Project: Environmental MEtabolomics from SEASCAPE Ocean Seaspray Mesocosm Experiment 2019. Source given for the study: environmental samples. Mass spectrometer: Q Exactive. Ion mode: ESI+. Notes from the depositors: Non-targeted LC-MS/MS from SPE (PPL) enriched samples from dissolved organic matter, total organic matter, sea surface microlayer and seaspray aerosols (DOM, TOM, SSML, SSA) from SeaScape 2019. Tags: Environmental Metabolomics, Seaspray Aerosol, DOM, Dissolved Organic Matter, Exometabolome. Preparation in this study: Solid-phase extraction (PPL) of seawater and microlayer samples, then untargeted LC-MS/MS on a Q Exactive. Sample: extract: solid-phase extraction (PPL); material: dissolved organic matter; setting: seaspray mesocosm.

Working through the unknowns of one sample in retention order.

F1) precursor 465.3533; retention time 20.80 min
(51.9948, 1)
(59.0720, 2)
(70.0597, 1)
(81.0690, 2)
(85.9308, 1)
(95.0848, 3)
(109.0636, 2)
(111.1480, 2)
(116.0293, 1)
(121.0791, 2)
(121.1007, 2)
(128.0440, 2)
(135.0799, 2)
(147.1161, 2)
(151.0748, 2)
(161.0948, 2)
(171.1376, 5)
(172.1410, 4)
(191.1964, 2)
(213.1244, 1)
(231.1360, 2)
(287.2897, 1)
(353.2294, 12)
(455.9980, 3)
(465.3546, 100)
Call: C26H50NaO5+; most likely C26H50O5 as [M+Na]+. No structure assigned. Class: Fatty Acyls. This scan alone may not settle the call. Estimated probability 0.89.
Fragment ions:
51.9948 = C3O+•
81.0690 = C6H9+
95.0848 = C7H11+
109.0636 = C7H9O+
121.1007 = C9H13+
135.0799 = C9H11O+
147.1161 = C11H15+
151.0748 = C9H11O2+
161.0948 = C11H13O+
171.1376 = C10H19O2+
353.2294 = C18H34NaO5+
465.3546 = precursor

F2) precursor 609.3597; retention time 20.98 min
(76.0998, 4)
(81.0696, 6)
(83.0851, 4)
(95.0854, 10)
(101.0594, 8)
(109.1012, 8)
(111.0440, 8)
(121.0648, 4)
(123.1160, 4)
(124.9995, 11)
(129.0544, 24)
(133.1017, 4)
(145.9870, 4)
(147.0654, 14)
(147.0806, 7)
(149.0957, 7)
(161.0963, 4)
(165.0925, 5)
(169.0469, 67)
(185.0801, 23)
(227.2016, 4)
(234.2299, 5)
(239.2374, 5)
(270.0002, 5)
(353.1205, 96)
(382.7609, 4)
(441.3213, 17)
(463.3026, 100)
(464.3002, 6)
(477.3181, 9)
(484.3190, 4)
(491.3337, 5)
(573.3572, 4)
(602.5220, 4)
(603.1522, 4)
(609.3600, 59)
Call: Best ion formula, uncertain: C31H54NaO10+.
Fragment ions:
81.0696 = C6H9+
83.0851 = C6H11+
95.0854 = C7H11+
101.0594 = C5H9O2+
109.1012 = C8H13+
111.0440 = C6H7O2+
123.1160 = C9H15+
129.0544 = C6H9O3+
133.1017 = C10H13+
147.0654 = C6H11O4+
147.0806 = C10H11O+
149.0957 = C10H13O+
169.0469 = C6H10NaO4+
185.0801 = C9H13O4+
353.1205 = C15H22NaO8+
441.3213 = C25H45O6+
463.3026 = C25H44NaO6+
477.3181 = C26H46NaO6+
491.3337 = C27H48NaO6+
609.3600 = precursor

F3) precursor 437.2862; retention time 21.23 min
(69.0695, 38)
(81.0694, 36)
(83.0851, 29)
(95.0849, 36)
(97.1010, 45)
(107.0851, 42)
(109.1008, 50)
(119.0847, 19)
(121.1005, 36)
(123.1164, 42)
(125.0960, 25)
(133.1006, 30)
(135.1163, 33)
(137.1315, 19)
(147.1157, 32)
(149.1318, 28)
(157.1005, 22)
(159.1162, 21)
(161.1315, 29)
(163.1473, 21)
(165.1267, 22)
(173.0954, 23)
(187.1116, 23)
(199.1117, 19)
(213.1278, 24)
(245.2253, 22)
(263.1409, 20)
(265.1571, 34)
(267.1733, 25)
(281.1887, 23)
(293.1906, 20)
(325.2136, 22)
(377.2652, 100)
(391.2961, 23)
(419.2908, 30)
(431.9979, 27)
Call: Precursor loses C2H4O2 to 377.2652. Fragments with one fitting formula: 165.1267 C11H17O+, 163.1473 C12H19+, 159.1162 C12H15+, 157.1005 C12H13+, 149.1318 C11H17+, 135.1163 C10H15+, 133.1006 C10H13+, 125.0960 C8H13O+, 123.1164 C9H15+, 121.1005 C9H13+, 109.1008 C8H13+, 107.0851 C8H11+, 97.1010 C7H13+, 95.0849 C7H11+, 83.0851 C6H11+, 81.0694 C6H9+, 69.0695 C5H9+. No formula scored well. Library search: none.

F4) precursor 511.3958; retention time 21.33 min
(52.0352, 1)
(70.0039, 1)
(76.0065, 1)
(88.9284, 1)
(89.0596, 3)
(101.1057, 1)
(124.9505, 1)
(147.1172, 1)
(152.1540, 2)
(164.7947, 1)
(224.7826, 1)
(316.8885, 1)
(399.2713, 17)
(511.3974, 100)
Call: Best ion formula, uncertain: C28H56NaO6+. Estimated probability 0.79.
Fragment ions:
147.1172 = C11H15+
399.2713 = C20H40NaO6+
511.3974 = precursor

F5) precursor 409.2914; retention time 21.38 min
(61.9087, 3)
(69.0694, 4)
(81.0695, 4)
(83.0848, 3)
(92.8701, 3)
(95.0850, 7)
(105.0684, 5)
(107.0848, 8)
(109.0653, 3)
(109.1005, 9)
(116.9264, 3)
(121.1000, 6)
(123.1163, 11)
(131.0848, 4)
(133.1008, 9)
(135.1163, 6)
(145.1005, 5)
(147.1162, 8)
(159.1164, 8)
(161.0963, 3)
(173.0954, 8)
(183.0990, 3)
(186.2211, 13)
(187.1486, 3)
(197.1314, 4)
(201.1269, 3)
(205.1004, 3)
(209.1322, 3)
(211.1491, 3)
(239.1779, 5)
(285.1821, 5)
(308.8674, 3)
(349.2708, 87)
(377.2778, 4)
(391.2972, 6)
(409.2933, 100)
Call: Precursor loses C2H4O2 to 349.2708. Fragments with one fitting formula: 159.1164 C12H15+, 147.1162 C11H15+, 145.1005 C11H13+, 135.1163 C10H15+, 133.1008 C10H13+, 123.1163 C9H15+, 109.1005 C8H13+, 107.0848 C8H11+, 95.0850 C7H11+, 81.0695 C6H9+. No formula scored well. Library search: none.

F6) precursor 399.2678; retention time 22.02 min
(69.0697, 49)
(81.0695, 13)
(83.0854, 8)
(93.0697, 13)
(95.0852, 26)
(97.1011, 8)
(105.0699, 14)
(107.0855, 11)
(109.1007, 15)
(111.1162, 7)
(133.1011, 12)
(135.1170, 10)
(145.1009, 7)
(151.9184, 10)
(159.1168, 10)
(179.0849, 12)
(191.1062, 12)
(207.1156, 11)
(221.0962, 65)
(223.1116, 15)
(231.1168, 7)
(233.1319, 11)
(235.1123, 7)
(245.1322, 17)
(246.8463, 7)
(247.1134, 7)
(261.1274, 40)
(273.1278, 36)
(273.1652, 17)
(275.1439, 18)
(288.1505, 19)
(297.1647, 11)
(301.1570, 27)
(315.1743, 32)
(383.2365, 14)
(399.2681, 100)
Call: Fragments with one fitting formula: 159.1168 C12H15+, 145.1009 C11H13+, 133.1011 C10H13+, 111.1162 C8H15+, 109.1007 C8H13+, 107.0855 C8H11+, 105.0699 C8H9+, 97.1011 C7H13+, 95.0852 C7H11+, 93.0697 C7H9+, 83.0854 C6H11+, 81.0695 C6H9+, 69.0697 C5H9+. No formula scored well. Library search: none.

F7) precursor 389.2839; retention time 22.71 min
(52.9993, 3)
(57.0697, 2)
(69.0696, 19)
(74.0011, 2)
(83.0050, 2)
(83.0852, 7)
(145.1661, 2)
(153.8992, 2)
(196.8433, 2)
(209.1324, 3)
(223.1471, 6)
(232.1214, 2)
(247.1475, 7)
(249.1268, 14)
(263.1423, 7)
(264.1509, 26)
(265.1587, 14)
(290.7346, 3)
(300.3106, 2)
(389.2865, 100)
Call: Formula candidates: C28H37O+ (score 0.66, explains 69%). Assuming C28H37O+: main product ions: 265.1587 C19H21O+, 263.1423 C19H19O+, 249.1268 C18H17O+, 247.1475 C19H19+, 223.1471 C17H19+, 209.1324 C16H17+, 83.0852 C6H11+, 69.0696 C5H9+, 57.0697 C4H9+. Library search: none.

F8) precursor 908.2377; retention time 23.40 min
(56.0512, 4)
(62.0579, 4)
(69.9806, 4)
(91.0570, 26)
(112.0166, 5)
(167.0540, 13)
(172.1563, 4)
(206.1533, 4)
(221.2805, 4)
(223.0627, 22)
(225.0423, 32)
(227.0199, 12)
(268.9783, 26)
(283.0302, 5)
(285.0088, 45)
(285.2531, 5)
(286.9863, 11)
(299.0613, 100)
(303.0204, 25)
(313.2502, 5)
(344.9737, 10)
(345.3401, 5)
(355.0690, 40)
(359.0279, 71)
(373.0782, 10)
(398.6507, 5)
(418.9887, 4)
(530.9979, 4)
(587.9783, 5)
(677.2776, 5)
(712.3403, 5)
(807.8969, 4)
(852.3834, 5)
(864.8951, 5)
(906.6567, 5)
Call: Likely siloxane background ion. Estimated probability 0.95.

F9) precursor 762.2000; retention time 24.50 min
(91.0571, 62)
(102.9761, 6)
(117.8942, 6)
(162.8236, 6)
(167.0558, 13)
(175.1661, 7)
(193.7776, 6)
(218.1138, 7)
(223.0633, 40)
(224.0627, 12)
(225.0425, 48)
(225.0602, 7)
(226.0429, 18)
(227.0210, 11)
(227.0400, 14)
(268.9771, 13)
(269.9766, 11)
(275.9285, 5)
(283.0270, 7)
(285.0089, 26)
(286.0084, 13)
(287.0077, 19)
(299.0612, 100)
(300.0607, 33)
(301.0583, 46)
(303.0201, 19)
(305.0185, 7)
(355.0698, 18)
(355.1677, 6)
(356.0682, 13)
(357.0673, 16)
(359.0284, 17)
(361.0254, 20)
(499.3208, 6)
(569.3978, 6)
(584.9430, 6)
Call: Likely siloxane background ion. Estimated probability 0.95.
